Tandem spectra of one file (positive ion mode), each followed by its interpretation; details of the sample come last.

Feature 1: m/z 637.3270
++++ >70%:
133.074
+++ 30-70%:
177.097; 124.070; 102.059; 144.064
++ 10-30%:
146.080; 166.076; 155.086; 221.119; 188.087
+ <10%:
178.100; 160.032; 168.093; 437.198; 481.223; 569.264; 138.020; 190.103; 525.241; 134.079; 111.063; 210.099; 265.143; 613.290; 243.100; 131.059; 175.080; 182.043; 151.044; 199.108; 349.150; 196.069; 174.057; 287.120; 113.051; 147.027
Low-mass fragments fit 155.086 C12H11+, 146.080 C6H12NO3+. No confident formula. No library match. Retention time: 191 s.

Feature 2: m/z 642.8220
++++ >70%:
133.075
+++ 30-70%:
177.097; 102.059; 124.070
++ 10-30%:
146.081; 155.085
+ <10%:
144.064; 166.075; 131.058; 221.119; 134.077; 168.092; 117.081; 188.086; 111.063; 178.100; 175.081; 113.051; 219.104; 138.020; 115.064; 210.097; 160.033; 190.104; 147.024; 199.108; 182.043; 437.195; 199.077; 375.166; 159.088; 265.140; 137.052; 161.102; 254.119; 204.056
Low-mass fragments fit 155.085 C12H11+, 146.081 C6H12NO3+. No confident formula. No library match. Retention time: 191 s.

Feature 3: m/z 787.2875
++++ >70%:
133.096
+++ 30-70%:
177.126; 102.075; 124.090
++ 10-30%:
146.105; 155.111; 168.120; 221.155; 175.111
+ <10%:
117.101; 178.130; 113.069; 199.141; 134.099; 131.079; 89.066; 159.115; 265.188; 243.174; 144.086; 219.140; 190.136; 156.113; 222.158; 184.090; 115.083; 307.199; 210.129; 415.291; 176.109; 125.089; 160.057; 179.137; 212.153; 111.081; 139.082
Low-mass fragments fit 133.096 C5H13N2O2+, 117.101 C5H13N2O+. No confident formula. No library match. Retention time: 199 s.

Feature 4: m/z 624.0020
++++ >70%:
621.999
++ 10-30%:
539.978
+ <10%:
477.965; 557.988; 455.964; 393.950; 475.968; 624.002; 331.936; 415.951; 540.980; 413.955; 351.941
Likely inorganic or metal-containing ion. Estimated probability 0.80. Retention time: 213 s.

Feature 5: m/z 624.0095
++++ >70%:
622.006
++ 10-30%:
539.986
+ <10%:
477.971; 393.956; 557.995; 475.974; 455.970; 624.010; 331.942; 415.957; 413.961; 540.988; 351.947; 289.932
Likely inorganic or metal-containing ion. Estimated probability 0.80. Retention time: 214 s.

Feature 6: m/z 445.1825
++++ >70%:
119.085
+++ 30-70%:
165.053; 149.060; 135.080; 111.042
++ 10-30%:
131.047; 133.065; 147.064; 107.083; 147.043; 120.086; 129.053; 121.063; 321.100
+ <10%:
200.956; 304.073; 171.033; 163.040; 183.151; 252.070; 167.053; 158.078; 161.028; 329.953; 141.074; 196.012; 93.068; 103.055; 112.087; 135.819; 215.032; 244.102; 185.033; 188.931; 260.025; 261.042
Ion formula probably C24H29O8+. Estimated probability 0.56. Retention time: 224 s.
Assigned peaks: 119.085 C9H11+; 129.053 C6H9O3+; 133.065 C9H9O+; 135.080 C9H11O+; 147.043 C9H7O2+; 147.064 C6H11O4+; 149.060 C9H9O2+; 215.032 C12H7O4+
Structure candidates for C24H28O8 [M+H]+, most likely first: Cc1ccc(C2OC3COC(c4ccc(C)c(C(=O)O)c4)OC3C(C(O)CO)O2)cc1C (in silico) 0.06; Cc1ccc(C2OC3COC(c4ccc(C(=O)O)c(C)c4)OC3C(C(O)CO)O2)cc1C (in silico) 0.04; not listed 0.90

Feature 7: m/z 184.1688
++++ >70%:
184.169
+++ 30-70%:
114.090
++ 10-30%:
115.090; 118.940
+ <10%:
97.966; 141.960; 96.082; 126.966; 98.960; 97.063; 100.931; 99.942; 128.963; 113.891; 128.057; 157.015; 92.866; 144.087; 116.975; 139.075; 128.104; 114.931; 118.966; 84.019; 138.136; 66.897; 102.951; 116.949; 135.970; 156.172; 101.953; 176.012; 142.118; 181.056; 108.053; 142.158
Likely formula C11H21NO ([M+H]+, ion C11H22NO+). Retention time: 227 s.

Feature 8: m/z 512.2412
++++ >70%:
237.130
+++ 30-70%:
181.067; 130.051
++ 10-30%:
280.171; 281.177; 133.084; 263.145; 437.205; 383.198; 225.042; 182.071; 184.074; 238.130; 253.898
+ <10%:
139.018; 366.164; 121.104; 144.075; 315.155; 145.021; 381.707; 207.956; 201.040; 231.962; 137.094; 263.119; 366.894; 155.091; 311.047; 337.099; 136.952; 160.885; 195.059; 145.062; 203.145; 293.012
Likely formula C24H37N3O7S ([M+H]+, ion C24H38N3O7S+). Likely class: Carboxylic acids and derivatives. This scan alone may not settle the call. Estimated probability 0.90. Retention time: 229 s.
Assigned peaks: 145.062 C5H9N2O3+; 181.067 C10H13OS+; 201.040 C8H9O6+; 203.145 C11H23OS+; 207.956 C4H2NO7S+; 225.042 C7H13O6S+; 237.130 C14H21OS+; 263.145 C16H23OS+; 280.171 C16H26NOS+; 281.177 C13H29O4S+; 315.155 C14H23N2O6+; 337.099 C15H17N2O7+; 383.198 C19H31N2O4S+
Structure candidates for C24H37N3O7S [M+H]+, most likely first: CC(C)(C)c1cc(SCC(NC(=O)CCC(N)C(=O)O)C(=O)NCC(=O)O)cc(C(C)(C)C)c1O (in silico) 0.20; not listed 0.80

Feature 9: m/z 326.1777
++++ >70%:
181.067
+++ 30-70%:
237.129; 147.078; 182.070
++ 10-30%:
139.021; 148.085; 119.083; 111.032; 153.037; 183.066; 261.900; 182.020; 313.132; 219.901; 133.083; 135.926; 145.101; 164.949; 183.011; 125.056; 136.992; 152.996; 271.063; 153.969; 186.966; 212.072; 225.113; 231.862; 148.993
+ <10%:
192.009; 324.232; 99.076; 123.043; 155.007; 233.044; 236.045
Ion formula probably C17H28NO3S+. Some main peaks are unassigned, so the spectrum may be mixed. Retention time: 233 s.

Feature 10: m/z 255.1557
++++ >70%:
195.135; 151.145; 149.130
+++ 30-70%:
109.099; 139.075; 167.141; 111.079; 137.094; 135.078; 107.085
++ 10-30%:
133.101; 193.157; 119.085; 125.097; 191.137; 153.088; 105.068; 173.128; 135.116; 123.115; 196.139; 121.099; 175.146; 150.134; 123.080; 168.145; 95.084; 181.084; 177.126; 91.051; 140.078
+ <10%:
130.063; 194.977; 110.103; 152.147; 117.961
Ion formula probably C12H24NaO4+. This scan alone may not settle the call. Estimated probability 0.78. Retention time: 236 s.
Assigned peaks: 95.084 C7H11+; 107.085 C8H11+; 119.085 C9H11+; 123.080 C8H11O+; 125.097 C8H13O+; 133.101 C10H13+; 135.078 C7H12NaO+; 135.116 C10H15+; 137.094 C7H14NaO+; 139.075 C8H11O2+; 153.088 C7H14NaO2+; 167.141 C9H20NaO+ loss of C3H4O3; 181.084 C8H14NaO3+ loss of C4H10O; 195.135 C10H20NaO2+ loss of C2H4O2

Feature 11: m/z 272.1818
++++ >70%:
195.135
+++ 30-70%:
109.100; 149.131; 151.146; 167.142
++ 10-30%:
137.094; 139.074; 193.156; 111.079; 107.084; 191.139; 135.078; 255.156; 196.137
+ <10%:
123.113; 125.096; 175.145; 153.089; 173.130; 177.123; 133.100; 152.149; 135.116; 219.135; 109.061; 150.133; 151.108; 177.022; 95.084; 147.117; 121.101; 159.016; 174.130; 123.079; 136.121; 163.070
Ion formula probably C12H27NNaO4+. Another ion of the same compound would help confirm this. Estimated probability 0.59. Retention time: 239 s.
Assigned peaks: 109.061 C5H10NaO+; 111.079 C7H11O+; 121.101 C9H13+; 125.096 C8H13O+; 135.116 C10H15+; 139.074 C8H11O2+; 147.117 C11H15+; 151.108 C8H16NaO+; 153.089 C7H14NaO2+; 193.156 C11H22NaO+ loss of CH5NO3; 195.135 C10H20NaO2+ loss of C2H7NO2; 255.156 C12H24NaO4+ loss of NH3

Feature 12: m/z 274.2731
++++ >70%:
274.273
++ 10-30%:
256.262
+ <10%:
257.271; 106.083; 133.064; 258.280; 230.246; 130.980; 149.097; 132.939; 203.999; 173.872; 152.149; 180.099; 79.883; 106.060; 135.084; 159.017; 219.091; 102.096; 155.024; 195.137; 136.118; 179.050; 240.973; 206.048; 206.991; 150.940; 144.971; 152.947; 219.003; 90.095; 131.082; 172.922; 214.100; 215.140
Composition C16H36NO2+; not identified further. Retention time: 246 s.

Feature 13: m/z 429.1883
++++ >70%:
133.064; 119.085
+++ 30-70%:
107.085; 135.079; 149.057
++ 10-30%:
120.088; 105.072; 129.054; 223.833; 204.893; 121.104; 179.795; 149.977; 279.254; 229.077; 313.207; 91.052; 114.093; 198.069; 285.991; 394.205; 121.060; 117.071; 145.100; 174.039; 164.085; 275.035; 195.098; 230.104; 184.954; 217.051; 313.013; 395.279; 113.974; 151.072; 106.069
Ion formula probably C24H29O7+. Some main peaks are unassigned, so the spectrum may be mixed. Retention time: 246 s.

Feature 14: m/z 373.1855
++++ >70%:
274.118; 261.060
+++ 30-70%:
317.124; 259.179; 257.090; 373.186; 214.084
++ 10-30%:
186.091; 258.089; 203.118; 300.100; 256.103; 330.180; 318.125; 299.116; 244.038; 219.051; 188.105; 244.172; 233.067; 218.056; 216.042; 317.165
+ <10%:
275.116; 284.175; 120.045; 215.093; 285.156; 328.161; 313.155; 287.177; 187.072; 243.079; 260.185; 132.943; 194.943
Probably not a sample metabolite as such: calcium adduct ion, CaC15H31N3O5+. Estimated probability 0.74. Retention time: 248 s.

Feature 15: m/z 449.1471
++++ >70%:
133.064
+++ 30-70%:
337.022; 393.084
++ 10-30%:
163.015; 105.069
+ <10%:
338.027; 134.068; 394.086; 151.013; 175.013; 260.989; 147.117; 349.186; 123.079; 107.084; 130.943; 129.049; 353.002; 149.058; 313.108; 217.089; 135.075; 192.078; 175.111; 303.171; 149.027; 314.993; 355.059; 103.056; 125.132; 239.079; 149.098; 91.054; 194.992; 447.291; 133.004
Ion formula probably C19H31O8P2+. This scan alone may not settle the call. Estimated probability 0.65. Retention time: 249 s.
Assigned peaks: 105.069 C8H9+; 133.064 C9H9O+; 163.015 C5H8O4P+; 337.022 C11H15O8P2+; 393.084 C15H23O8P2+ loss of C4H8
Structure candidates for C19H30O8P2 [M+H]+, most likely first: CC(C)(C)c1ccc(OP2(=O)OCC3(COP(=O)(O)OC3)CO2)c(C(C)(C)C)c1 0.32; not listed 0.68

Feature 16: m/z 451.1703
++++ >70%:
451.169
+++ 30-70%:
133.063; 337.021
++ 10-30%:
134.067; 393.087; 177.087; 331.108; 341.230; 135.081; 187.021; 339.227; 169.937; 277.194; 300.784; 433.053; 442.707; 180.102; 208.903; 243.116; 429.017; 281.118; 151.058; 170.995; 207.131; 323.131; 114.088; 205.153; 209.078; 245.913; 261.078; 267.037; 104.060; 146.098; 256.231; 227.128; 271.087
Composition C24H28NaO7+; not identified further. Another ion of the same compound would help confirm this. Retention time: 251 s.

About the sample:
Species: Homo sapiens
Mass spectrometer: maXis
Material: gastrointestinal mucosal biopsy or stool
Method: organic extract, maXis
Title: Human dataset
Keywords: Human, Gastrointestinal tract
